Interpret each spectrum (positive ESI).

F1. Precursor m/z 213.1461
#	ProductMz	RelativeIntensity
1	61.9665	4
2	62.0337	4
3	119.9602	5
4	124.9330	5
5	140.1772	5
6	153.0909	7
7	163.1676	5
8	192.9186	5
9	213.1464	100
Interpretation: The ion is C10H22NaO3+. Another ion of the same compound would help confirm this. Eluted at 1801 s.

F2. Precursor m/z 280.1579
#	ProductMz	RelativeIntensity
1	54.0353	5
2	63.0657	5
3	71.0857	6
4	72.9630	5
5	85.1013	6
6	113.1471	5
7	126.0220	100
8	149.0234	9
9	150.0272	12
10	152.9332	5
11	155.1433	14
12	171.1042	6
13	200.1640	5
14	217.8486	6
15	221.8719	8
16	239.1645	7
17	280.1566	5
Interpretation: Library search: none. Candidate ion formulas, none certain: C12H26NO4S+ (score 0.45, explains 44%). By mass alone: 155.1433 C10H19O+, 85.1013 C6H13+, 71.0857 C5H11+. Eluted at 1799 s.

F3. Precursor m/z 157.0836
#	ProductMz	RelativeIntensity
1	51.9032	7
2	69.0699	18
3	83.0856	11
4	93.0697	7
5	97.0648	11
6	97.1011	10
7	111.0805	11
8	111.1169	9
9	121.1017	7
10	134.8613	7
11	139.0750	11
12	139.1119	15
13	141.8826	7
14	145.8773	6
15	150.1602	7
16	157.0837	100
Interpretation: Ion formula probably C6H14NaO3+. This spectrum alone may not be enough to confirm it. Eluted at 1757 s.

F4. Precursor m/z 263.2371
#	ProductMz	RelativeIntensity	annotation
1	54.0062	6
2	59.0702	6
3	67.0543	7	C5H7+
4	81.0699	17	C6H9+
5	95.0855	17	C7H11+
6	105.0698	7	C8H9+
7	109.1014	10	C8H13+
8	119.0853	9	C9H11+
9	123.1171	8	C9H15+
10	133.1014	15	C10H13+
11	137.1322	6	C10H17+
12	146.0236	6
13	147.1167	8	C11H15+
14	149.1327	9	C11H17+
15	150.1206	7
16	152.8595	6
17	154.8814	6
18	163.1481	12	C12H19+
19	175.1478	7	C13H19+
20	245.2262	47	C18H29+
21	252.9428	6
22	263.2372	100	precursor
Interpretation: Probably FA 18:2, C18H32O2, as [M+H-H2O]+. (p = 0.80). Eluted at 1672 s.

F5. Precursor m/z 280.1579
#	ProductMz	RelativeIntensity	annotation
1	71.0858	8	C5H11+
2	85.1010	6	C6H13+
3	126.0221	100	C2H8NO3S+
4	150.0269	9
5	155.1430	14	C10H19O+
6	167.0096	7
7	215.1353	53
8	244.9228	8
9	247.2073	7
10	280.1602	8	precursor
Interpretation: Tentatively Tau-C10:0, CCCCCCCCCC(=O)NCCS(=O)(=O)O or a related isomer (C12H25NO4S, [M+H]+). (p = 0.68). Eluted at 1844 s.
Ranked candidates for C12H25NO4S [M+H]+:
- Tau-C10:0, CCCCCCCCCC(=O)NCCS(=O)(=O)O (20%)
- something else (80%)

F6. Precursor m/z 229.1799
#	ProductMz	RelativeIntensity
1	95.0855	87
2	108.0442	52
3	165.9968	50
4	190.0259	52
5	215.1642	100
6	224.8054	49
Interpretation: Ion formula probably C13H25O3+. Eluted at 1815 s.

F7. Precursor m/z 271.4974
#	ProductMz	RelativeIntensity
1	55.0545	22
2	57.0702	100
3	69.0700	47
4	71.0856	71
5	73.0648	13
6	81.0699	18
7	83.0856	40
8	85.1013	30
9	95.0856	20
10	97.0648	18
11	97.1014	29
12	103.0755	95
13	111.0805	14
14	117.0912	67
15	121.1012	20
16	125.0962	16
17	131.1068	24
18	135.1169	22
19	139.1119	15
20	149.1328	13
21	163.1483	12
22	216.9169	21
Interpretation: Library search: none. No confident formula. By mass alone: 71.0856 C5H11+, 69.0700 C5H9+, 57.0702 C4H9+, 55.0545 C4H7+. Eluted at 1816 s.

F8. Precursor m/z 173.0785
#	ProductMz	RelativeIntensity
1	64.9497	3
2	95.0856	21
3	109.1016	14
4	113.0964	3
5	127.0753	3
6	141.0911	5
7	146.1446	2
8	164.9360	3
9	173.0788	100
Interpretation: Ion formula probably C6H14NaO4+. This spectrum alone may not be enough to confirm it. Eluted at 1819 s.

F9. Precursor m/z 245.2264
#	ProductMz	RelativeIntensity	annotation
1	62.0494	5
2	69.0700	6	C5H9+
3	107.0856	6	C8H11+
4	114.9052	5
5	115.0396	5
6	119.0855	5	C9H11+
7	121.1013	12	C9H13+
8	133.1015	17	C10H13+
9	135.1169	13	C10H15+
10	137.1329	7	C10H17+
11	147.1171	16	C11H15+
12	149.1327	15	C11H17+
13	151.0432	5
14	153.1277	13
15	161.1328	10	C12H17+
16	163.1483	13	C12H19+
17	167.1433	5
18	175.1483	13	C13H19+
19	189.1637	7	C14H21+
20	215.8649	5
21	231.1597	16
22	245.2265	100	precursor
Interpretation: The ion is C18H29+. This scan alone may not settle the call. (p = 0.97). Eluted at 1675 s.
Ranked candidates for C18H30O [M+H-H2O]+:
- octadeca-7,9,12,15-tetraen-6-ol, CCC=CCC=CCC=CC=CC(O)CCCCC (23%)
- octadeca-6,10,12,15-tetraen-9-ol, CCC=CCC=CC=CC(O)CC=CCCCCC (19%)
- octadeca-4,6,9,12-tetraen-3-ol, CCCCCC=CCC=CCC=CC=CC(O)CC (7%)
- octadeca-3,5,9,12-tetraen-7-ol, CCC=CC=CC(O)CC=CCC=CCCCCC (6%)
- something else (45%)

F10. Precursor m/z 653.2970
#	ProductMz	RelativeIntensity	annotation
1	50.0478	7
2	71.9223	6
3	91.1071	7
4	153.9698	6
5	212.0361	7
6	326.1727	7
7	465.2292	19	C29H29N4O2+
8	503.2444	24
9	535.2708	39
10	579.2608	73	C34H35N4O5+
11	653.2986	100	precursor
Interpretation: C37H41N4O7+; most likely C37H40N4O7 as [M+H]+. No structure assigned. (p = 0.74). Eluted at 1700 s.
Ranked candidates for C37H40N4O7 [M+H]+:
- CCC1=C(C)C2=NC1=CC1=NC3=C(C4=NC(=CC5=NC(=C2)C(CC)=C5C)C(C)C4CCC(=O)OC)C(OC)(C(=O)OC)OC(=O)C3=C1C (in silico) (12%)
- C=Cc1c2[nH]c(c1C)C=C1N=C(C(=C(O)C(=O)OC)C3=NC(=CC4=NC(=C2)C(C)=C4CC)C(C)=C3C(=O)OC)C(CCC(=O)OC)C1C (4%)
- something else (84%)

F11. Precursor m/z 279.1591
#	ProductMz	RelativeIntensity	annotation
1	84.1010	7
2	149.0234	100	C8H5O3+
3	221.1409	7
4	271.8750	6
5	279.1568	29	precursor
Interpretation: C16H23O4+; most likely C16H22O4 as [M+H]+. No structure assigned. (p = 0.87). Eluted at 1674 s.
Ranked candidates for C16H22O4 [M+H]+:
- Dibutyl phthalate, CCCCOC(=O)c1ccccc1C(=O)OCCCC (26%)
- Octyl hydrogen phthalate, CCCCCCCCOC(=O)c1ccccc1C(=O)O (5%)
- Diisobutyl phthalate, CC(C)COC(=O)c1ccccc1C(=O)OCC(C)C (5%)
- something else (64%)

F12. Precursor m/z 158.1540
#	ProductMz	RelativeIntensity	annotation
1	89.9508	4
2	91.0413	4
3	102.0916	14	C5H12NO+
4	118.0584	5
5	158.1542	100	precursor
Interpretation: C9H20NO+; most likely C9H19NO as [M+H]+. No structure assigned. (p = 0.90). Eluted at 1835 s.

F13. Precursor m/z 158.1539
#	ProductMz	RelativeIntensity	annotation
1	102.0601	6
2	102.0914	14	C5H12NO+
3	158.1541	100	precursor
Interpretation: C9H20NO+; most likely C9H19NO as [M+H]+. No structure assigned. This scan alone may not settle the call. (p = 0.86). Eluted at 1698 s.

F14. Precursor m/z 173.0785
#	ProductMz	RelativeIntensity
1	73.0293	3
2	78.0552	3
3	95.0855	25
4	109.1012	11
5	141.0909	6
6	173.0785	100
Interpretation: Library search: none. No confident formula. By mass alone: 78.0552 C2H8NO2+. Eluted at 1713 s.

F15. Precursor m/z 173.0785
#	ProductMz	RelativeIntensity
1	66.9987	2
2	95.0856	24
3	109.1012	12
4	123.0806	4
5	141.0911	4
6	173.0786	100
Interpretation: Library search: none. No confident formula. Eluted at 1798 s.

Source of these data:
Source given for the study: environmental samples
Extract: PPL solid-phase extraction
Material: algae extract 45% in marine DOM
Method: laboratory 24
Data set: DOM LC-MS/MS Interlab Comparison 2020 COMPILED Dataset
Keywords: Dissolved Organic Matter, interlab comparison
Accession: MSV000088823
